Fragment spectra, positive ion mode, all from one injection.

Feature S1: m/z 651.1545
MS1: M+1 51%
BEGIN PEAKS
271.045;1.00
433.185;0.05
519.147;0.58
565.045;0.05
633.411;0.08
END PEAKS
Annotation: Candidate ion formulas, none certain: C21H37N2O17P2+ 0.12. It comes off at 85.5 min. Energy setting: 35.

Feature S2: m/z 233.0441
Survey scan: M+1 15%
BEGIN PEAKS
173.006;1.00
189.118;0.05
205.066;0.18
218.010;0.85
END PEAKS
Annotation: Ion formula probably C12H9O5+. This scan alone may not settle the call. Some main peaks are unassigned, so the spectrum may be mixed. It comes off at 86.1 min. Energy setting: 35.

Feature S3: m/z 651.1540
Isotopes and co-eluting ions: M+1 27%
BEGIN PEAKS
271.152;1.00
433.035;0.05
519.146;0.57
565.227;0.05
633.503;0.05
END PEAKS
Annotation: Candidate ion formulas, none certain: C23H32N4O16P+ 0.15. It comes off at 86.6 min. Energy setting: 35.

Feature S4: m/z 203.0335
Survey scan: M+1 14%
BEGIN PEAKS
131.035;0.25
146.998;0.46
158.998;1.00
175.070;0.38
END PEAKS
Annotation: Ion formula probably C11H7O4+. This scan alone may not settle the call. Some main peaks are unassigned, so the spectrum may be mixed. It comes off at 87.0 min. Energy setting: 35.

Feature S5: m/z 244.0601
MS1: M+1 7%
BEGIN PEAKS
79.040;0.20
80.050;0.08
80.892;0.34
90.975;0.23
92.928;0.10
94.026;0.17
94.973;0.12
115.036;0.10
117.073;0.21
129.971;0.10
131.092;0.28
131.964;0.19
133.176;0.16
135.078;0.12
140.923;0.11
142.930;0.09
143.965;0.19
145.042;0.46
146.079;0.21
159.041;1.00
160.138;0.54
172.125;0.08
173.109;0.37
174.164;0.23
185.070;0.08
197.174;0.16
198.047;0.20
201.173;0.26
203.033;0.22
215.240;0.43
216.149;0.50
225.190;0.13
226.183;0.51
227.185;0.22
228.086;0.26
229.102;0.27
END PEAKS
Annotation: Ion formula probably C13H10NO4+. Another ion of the same compound would help confirm this. Some main peaks are unassigned, so the spectrum may be mixed. It comes off at 87.2 min. Energy setting: 35.

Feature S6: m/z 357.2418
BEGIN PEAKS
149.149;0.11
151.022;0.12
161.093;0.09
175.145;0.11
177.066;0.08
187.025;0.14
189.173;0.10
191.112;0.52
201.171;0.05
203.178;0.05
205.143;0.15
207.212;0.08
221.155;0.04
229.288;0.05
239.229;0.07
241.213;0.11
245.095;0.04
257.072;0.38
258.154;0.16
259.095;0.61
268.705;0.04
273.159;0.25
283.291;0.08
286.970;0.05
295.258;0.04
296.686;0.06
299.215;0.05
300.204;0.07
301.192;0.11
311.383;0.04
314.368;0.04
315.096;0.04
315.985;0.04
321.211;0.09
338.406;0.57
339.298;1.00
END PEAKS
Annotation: Ion formula probably C23H33O3+. This scan alone may not settle the call. Some main peaks are unassigned, so the spectrum may be mixed. It comes off at 88.0 min. Energy setting: 35.

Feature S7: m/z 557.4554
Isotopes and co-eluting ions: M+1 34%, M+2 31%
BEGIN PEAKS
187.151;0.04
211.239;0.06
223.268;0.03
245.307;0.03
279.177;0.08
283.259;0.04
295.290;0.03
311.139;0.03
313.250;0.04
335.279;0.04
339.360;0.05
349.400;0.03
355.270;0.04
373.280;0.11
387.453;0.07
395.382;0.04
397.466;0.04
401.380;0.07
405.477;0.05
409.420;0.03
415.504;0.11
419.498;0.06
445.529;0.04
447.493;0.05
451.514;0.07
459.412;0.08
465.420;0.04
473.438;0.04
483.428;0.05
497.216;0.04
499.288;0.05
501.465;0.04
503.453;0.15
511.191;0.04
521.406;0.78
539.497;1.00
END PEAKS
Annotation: Ion formula probably C36H61O4+. Some main peaks are unassigned, so the spectrum may be mixed. It comes off at 88.0 min. Energy setting: 35.

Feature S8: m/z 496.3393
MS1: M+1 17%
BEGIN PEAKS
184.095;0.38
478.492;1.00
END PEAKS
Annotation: Ion formula probably C24H51NO7P+. This scan alone may not settle the call. Some main peaks are unassigned, so the spectrum may be mixed. It comes off at 89.3 min. Energy setting: 35.

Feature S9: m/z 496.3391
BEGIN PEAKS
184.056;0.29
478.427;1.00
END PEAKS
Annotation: Ion formula probably C24H51NO7P+. This scan alone may not settle the call. Some main peaks are unassigned, so the spectrum may be mixed. It comes off at 89.7 min. Energy setting: 35.

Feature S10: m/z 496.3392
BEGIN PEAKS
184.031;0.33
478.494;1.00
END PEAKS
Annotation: Ion formula probably C24H51NO7P+. This scan alone may not settle the call. Some main peaks are unassigned, so the spectrum may be mixed. It comes off at 89.7 min. Energy setting: 35.

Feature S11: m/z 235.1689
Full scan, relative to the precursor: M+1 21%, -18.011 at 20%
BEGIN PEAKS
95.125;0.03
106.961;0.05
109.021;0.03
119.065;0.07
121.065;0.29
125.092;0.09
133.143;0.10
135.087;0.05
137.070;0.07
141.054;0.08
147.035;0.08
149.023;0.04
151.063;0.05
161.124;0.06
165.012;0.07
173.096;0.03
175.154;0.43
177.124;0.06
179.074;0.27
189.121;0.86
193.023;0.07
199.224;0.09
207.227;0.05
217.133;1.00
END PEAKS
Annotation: Ion formula probably C15H23O2+. This scan alone may not settle the call. Some main peaks are unassigned, so the spectrum may be mixed. It comes off at 90.4 min. Energy setting: 35.

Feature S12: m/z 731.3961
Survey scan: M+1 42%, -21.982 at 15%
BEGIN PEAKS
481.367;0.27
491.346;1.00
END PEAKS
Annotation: Ion formula probably C38H60NaO12+. This scan alone may not settle the call. It comes off at 90.8 min. Energy setting: 35.

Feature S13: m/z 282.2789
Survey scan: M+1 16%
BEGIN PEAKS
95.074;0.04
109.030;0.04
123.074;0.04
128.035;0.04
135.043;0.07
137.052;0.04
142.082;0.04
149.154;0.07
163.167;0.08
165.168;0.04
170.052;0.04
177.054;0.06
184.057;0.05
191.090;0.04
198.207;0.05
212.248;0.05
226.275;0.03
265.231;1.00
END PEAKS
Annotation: Ion formula probably C18H36NO+. Some main peaks are unassigned, so the spectrum may be mixed. It comes off at 91.1 min. Energy setting: 35.

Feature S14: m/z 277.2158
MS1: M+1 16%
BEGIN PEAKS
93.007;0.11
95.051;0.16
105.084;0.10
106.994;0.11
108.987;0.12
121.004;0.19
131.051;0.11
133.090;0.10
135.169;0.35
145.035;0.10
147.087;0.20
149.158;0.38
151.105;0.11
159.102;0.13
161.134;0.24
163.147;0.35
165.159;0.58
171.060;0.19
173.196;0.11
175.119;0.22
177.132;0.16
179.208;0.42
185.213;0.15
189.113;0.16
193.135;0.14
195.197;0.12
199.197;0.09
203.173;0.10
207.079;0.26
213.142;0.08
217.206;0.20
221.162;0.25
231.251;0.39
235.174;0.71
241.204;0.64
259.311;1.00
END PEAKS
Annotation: Ion formula probably C18H29O2+. Some main peaks are unassigned, so the spectrum may be mixed. It comes off at 91.3 min. Energy setting: 35.

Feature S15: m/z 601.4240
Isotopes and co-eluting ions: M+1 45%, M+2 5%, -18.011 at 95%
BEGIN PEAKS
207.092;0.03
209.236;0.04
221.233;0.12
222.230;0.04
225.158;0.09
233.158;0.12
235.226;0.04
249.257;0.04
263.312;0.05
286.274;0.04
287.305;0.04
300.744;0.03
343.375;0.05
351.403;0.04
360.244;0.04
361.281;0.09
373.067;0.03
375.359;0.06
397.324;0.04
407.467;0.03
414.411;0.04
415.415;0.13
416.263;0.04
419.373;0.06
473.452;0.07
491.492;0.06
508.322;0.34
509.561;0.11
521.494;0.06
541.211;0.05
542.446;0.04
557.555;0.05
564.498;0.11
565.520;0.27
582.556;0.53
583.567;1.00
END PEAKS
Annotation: Ion formula probably C40H57O4+. This scan alone may not settle the call. Some main peaks are unassigned, so the spectrum may be mixed. It comes off at 91.7 min. Energy setting: 35.

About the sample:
Listed for the study as a whole: Petroselinum crispum, blank sample
Mass spectrometer: LTQ-FT (Thermo Fisher Scientific)
Sample: organism: Petroselinum crispum; cultivar: Paramount; treatment: cultivation shelf grown, 15N labeled; tissue: shoot
Project: LC-MS analysis of parsley
